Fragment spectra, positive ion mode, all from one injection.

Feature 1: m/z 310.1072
mz = 149.0132, rel = 6
mz = 167.0210, rel = 5
mz = 182.0602, rel = 10, assignment = C12H8NO+ (loss of C6H8O3)
mz = 210.0552, rel = 16, assignment = C13H8NO2+ (loss of C5H8O2)
mz = 210.0896, rel = 7, assignment = C14H12NO+ (loss of C4H4O3)
mz = 211.0939, rel = 5
mz = 238.0863, rel = 100, assignment = C15H12NO2+ (loss of C3H4O2)
mz = 239.0890, rel = 13
mz = 282.0739, rel = 20, assignment = C16H12NO4+ (loss of C2H4)
mz = 283.0806, rel = 5
mz = 310.1078, rel = 46, assignment = precursor
-> Tentative composition C18H16NO4+. Retention time: 2.8 min.

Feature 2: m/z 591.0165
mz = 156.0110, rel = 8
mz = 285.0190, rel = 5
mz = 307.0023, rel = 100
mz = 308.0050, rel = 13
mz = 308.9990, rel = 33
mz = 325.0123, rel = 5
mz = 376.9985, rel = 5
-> The ion is C20H18Cl2N8NaO4S2+. Retention time: 3.1 min.

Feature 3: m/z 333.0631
mz = 149.0108, rel = 7
mz = 177.0509, rel = 8, assignment = C8H10NaO3+ (loss of C4H4N4OS)
mz = 331.2107, rel = 8
mz = 333.0632, rel = 100, assignment = precursor
-> Tentative composition C12H14N4NaO4S+. Retention time: 3.9 min.
Candidates for C12H14N4O4S [M+Na]+, with the chance of each: 0.32 Sulfadoxine, COc1ncnc(NS(=O)(=O)c2ccc(N)cc2)c1OC; 0.68 none of these

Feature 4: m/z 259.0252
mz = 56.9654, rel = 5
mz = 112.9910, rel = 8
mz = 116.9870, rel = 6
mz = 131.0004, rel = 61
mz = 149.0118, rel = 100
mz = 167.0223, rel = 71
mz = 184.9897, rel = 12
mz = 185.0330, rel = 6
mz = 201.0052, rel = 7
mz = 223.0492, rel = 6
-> Reads as metal adduct ion. Retention time: 4.4 min.

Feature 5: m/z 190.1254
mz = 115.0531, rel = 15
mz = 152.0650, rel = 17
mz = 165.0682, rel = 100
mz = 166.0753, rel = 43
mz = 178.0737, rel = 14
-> Tentative composition C9H20NOS+. Retention time: 4.6 min.

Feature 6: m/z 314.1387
mz = 184.1119, rel = 4, assignment = C13H14N+ (loss of C5H6O4)
mz = 212.1069, rel = 11, assignment = C14H14NO+ (loss of C4H6O3)
mz = 268.0967, rel = 100, assignment = C16H14NO3+ (loss of C2H6O)
mz = 269.1000, rel = 17
mz = 286.1071, rel = 8, assignment = C16H16NO4+ (loss of C2H4)
-> [M+H]+ of C18H19NO4, probably Coumarin 314, CCOC(=O)c1cc2cc3c4c(c2oc1=O)CCCN4CCC3. Class: Coumarins and derivatives. Retention time: 5.6 min.
Candidates for C18H19NO4 [M+H]+, with the chance of each: 0.89 Coumarin 314, CCOC(=O)c1cc2cc3c4c(c2oc1=O)CCCN4CCC3; 0.11 none of these

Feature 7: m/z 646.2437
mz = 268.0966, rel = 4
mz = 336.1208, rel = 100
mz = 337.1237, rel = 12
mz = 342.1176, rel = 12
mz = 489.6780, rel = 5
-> Ranked ion formulas (unconfirmed): C39H36NO8+, score 0.13. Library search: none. Retention time: 5.6 min.

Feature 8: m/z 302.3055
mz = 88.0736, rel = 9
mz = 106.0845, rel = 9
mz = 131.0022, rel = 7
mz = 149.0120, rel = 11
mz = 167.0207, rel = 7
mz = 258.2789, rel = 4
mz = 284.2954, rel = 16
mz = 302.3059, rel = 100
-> The ion is C18H40NO2+. A better scan would help confirm this. Retention time: 6.0 min.

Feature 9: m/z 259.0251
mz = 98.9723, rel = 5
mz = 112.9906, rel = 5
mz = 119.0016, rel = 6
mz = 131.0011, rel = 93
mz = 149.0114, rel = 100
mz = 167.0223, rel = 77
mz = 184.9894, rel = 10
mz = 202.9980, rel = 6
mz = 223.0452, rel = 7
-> Reads as metal adduct ion. Retention time: 6.1 min.

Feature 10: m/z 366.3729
mz = 284.2939, rel = 100, assignment = C18H38NO+ (loss of C6H10)
mz = 285.2969, rel = 18
mz = 366.3721, rel = 27, assignment = precursor
-> Tentatively N-cyclohexyloctadecanamide, CCCCCCCCCCCCCCCCCC(=O)NC1CCCCC1 or a related isomer (C24H47NO, [M+H]+). Retention time: 9.7 min.
Candidates for C24H47NO [M+H]+, with the chance of each: 0.66 N-cyclohexyloctadecanamide, CCCCCCCCCCCCCCCCCC(=O)NC1CCCCC1; 0.34 none of these

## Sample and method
Instrument: impact
This injection: method: C18 RP-UHPLC, Bruker Maxis Impact, positive mode LC-MS/MS; run type: pooled QC
Tags: GNPS, Metabolomics, mus musculus
